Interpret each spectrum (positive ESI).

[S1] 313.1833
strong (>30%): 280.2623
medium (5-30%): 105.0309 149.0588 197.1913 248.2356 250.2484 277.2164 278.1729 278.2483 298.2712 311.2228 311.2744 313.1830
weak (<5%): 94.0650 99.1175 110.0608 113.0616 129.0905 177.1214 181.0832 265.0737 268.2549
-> Best ion formula, uncertain: C15H30NaO3S+. Another ion of the same compound would help confirm this. Some main peaks are unassigned, so the spectrum may be mixed. tR 284 s.

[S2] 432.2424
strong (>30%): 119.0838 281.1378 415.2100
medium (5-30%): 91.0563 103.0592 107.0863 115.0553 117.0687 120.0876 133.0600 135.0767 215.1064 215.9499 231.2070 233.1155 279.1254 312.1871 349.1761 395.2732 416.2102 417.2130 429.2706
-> Best ion formula, uncertain: C24H34NO6+. tR 309 s.
Peak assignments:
  415.2100 C24H31O6+ loss of NH3
  349.1761 C23H25O3+ loss of CH9NO3
  281.1378 C15H21O5+
  233.1155 C14H17O3+
  231.2070 C17H27+
  215.1064 C14H15O2+
  119.0838 C9H11+
  117.0687 C9H9+
  115.0553 C9H7+
  107.0863 C8H11+

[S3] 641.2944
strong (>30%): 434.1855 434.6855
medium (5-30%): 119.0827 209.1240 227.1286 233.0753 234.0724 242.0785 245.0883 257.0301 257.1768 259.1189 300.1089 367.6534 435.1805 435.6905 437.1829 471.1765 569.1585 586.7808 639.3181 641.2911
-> Best ion formula, uncertain: C30H50KO12+. tR 312 s.
Peak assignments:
  641.2911 C30H50KO12+ (precursor)
  471.1765 C17H36KO12+
  259.1189 C12H19O6+
  257.0301 C10H9O8+
  233.0753 C8H18KO5+
  227.1286 C12H19O4+

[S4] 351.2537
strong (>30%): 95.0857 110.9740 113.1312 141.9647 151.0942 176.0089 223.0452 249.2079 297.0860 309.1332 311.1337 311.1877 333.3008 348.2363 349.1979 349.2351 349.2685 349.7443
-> Best ion formula, uncertain: C19H36NaO4+. Another ion of the same compound would help confirm this. tR 407 s.

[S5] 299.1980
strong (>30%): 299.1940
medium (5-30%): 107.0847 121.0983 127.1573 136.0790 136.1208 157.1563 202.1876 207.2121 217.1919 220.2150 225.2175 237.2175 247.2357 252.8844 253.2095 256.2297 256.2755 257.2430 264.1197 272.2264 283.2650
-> Best ion formula, uncertain: C18H28NaO2+. Another ion of the same compound would help confirm this. tR 433 s.

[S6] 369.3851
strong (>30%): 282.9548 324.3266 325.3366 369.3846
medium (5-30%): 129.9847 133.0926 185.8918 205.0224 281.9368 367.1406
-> Best ion formula, uncertain: C23H49N2O+. tR 589 s.

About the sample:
Organism: Homo sapiens
MS platform: maXis
Preparation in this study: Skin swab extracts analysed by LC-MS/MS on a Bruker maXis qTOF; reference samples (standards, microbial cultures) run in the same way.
Run details: material: skin swab
Study: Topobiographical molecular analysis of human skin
